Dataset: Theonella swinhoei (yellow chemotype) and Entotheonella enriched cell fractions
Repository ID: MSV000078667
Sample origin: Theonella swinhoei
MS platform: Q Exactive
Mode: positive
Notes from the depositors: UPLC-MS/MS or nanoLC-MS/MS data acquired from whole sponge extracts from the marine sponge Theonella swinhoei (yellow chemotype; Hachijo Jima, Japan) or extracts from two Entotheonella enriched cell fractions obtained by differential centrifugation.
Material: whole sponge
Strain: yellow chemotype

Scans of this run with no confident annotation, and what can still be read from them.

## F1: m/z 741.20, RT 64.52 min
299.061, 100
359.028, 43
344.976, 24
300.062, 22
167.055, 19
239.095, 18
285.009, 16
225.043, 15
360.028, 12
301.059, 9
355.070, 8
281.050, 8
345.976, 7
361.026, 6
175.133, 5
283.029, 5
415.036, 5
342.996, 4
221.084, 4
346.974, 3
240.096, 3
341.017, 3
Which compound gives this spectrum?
Likely siloxane background ion. Estimated probability 0.95.

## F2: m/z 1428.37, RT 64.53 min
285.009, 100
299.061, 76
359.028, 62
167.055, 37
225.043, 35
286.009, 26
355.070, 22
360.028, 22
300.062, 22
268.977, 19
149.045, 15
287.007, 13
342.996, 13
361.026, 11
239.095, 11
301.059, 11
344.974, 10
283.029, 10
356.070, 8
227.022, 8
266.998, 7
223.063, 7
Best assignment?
Likely siloxane background ion. Estimated probability 0.95.

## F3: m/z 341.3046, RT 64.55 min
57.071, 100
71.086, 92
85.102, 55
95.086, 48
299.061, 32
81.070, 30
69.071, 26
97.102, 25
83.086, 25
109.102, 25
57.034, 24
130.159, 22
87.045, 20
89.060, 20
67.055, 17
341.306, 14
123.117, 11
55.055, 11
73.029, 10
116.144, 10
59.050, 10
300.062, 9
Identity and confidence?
Small ions: 130.159 C8H20N+, 116.144 C7H18N+, 109.102 C8H13+, 97.102 C7H13+, 95.086 C7H11+, 89.060 C4H9O2+, 87.045 C4H7O2+, 85.102 C6H13+, 83.086 C6H11+, 81.070 C6H9+, 73.029 C3H5O2+, 71.086 C5H11+, 69.071 C5H9+, 67.055 C5H7+, 59.050 C3H7O+, 57.034 C3H5O+.

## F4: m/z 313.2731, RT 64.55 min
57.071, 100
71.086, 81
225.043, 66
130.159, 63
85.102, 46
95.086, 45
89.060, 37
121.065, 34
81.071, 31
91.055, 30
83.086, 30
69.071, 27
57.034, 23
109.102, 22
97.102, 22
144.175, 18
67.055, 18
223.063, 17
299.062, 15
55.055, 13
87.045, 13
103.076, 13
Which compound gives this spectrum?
Small ions: 109.102 C8H13+, 103.076 C5H11O2+, 97.102 C7H13+, 95.086 C7H11+, 91.055 C7H7+, 89.060 C4H9O2+, 87.045 C4H7O2+, 85.102 C6H13+, 83.086 C6H11+, 81.071 C6H9+, 71.086 C5H11+, 69.071 C5H9+, 67.055 C5H7+, 55.055 C4H7+.

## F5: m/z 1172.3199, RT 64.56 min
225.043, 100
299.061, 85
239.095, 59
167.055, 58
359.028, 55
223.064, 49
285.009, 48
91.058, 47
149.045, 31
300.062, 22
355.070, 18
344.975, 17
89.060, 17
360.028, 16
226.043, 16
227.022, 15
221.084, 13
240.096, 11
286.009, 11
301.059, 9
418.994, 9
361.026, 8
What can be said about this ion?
Small ions: 89.060 C4H9O2+.

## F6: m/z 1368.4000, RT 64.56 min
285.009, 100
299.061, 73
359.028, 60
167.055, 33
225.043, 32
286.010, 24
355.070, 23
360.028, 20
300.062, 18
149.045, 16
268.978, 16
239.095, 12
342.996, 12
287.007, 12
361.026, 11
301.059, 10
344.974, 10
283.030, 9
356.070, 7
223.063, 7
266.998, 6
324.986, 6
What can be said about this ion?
Likely siloxane background ion. Estimated probability 0.95.

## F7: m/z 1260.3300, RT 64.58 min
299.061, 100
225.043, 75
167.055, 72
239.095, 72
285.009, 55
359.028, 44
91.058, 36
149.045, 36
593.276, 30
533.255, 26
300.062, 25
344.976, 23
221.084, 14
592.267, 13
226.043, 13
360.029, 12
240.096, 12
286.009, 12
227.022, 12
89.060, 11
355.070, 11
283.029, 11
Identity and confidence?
Likely siloxane background ion. Estimated probability 0.95.

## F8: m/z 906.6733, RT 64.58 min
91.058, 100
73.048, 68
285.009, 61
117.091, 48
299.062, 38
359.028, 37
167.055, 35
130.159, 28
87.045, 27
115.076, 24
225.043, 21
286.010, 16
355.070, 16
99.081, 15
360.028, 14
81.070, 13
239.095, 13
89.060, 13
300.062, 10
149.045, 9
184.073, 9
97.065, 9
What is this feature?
Small ions: 130.159 C8H20N+, 117.091 C6H13O2+, 115.076 C6H11O2+, 99.081 C6H11O+, 97.065 C6H9O+, 89.060 C4H9O2+, 87.045 C4H7O2+, 81.070 C6H9+.

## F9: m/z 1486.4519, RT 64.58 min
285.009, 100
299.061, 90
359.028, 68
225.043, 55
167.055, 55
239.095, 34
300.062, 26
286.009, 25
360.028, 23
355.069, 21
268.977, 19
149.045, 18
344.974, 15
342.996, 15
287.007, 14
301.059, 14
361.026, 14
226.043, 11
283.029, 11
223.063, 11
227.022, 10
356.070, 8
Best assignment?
Likely siloxane background ion. Estimated probability 0.95.

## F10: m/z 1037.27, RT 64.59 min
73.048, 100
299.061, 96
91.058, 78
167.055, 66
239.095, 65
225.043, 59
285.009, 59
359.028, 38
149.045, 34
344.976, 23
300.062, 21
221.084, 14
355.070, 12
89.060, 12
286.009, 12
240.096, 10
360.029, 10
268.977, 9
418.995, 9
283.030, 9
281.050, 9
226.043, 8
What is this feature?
Likely siloxane background ion. Estimated probability 0.95.

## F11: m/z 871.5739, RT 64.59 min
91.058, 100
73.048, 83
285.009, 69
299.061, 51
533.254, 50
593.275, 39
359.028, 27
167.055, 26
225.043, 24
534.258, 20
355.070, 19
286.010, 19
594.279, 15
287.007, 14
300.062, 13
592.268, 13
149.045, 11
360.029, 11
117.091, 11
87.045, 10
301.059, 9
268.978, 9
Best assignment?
Likely siloxane background ion. Estimated probability 0.95.

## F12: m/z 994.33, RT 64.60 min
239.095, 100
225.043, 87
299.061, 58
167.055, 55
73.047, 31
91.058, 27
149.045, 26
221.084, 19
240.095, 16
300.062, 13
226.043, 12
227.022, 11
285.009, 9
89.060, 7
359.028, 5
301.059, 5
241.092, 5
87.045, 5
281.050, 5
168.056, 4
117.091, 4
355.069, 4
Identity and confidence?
Likely siloxane background ion. Estimated probability 0.95.

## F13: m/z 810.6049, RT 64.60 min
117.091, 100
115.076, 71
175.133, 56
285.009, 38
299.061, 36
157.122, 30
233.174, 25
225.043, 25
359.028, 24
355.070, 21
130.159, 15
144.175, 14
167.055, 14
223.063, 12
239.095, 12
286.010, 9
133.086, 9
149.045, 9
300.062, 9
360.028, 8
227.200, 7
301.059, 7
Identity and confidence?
Small ions: 130.159 C8H20N+, 117.091 C6H13O2+, 115.076 C6H11O2+.

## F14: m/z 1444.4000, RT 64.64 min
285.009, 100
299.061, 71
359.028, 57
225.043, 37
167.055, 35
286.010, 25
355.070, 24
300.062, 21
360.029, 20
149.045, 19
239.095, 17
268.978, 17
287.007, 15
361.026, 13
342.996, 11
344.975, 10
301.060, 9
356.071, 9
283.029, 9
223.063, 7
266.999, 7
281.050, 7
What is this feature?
Likely siloxane background ion. Estimated probability 0.95.

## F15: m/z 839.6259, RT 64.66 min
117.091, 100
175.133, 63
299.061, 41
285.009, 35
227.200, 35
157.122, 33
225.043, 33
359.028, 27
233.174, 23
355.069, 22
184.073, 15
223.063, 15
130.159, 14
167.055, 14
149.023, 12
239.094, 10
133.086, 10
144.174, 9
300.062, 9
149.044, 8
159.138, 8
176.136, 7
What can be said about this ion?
Likely siloxane background ion. This scan alone may not settle the call. Estimated probability 0.93.

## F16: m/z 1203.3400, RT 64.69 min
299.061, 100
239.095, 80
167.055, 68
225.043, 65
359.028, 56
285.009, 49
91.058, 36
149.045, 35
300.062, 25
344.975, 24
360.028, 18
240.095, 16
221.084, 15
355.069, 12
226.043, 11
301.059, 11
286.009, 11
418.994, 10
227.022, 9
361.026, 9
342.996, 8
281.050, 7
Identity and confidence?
Likely siloxane background ion. Estimated probability 0.95.

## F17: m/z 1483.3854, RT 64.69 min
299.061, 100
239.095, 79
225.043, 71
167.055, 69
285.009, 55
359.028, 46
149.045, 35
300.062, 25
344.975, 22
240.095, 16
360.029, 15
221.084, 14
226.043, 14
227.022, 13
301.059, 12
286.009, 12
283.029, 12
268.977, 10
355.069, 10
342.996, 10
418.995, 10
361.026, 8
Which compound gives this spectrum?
Likely siloxane background ion. Estimated probability 0.95.

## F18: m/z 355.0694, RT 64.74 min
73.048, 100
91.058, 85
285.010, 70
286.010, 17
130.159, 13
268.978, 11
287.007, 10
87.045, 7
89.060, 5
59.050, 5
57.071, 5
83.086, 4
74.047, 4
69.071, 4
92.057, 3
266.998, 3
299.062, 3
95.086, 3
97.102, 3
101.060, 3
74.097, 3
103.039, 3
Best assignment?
Likely siloxane background ion. Estimated probability 0.95.

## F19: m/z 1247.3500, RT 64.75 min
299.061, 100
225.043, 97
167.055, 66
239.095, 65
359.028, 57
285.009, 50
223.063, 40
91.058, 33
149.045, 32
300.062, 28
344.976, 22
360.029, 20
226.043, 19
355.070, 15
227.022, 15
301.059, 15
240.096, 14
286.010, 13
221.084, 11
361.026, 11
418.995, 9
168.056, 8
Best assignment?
Unknown.

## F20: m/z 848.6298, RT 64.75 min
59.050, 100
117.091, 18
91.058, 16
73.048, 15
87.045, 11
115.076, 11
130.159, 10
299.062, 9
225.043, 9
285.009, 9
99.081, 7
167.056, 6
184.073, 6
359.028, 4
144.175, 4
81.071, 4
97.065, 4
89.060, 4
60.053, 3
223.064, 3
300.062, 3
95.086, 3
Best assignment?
Small ions: 130.159 C8H20N+, 117.091 C6H13O2+, 115.076 C6H11O2+, 99.081 C6H11O+, 87.045 C4H7O2+, 59.050 C3H7O+.

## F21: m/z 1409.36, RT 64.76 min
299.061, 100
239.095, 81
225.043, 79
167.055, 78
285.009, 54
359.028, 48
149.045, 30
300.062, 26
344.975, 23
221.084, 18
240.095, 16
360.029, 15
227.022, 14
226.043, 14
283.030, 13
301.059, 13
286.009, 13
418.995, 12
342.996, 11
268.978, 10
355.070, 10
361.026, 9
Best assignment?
Likely siloxane background ion. Estimated probability 0.95.

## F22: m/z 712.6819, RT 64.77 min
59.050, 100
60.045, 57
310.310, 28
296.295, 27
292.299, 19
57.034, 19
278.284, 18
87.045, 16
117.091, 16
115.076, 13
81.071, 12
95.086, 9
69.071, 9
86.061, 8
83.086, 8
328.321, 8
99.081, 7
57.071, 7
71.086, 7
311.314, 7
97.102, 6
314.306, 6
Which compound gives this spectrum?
Small ions: 117.091 C6H13O2+, 115.076 C6H11O2+, 99.081 C6H11O+, 97.102 C7H13+, 95.086 C7H11+, 87.045 C4H7O2+, 86.061 C4H8NO+, 83.086 C6H11+, 81.071 C6H9+, 71.086 C5H11+, 69.071 C5H9+, 60.045 C2H6NO+, 59.050 C3H7O+.
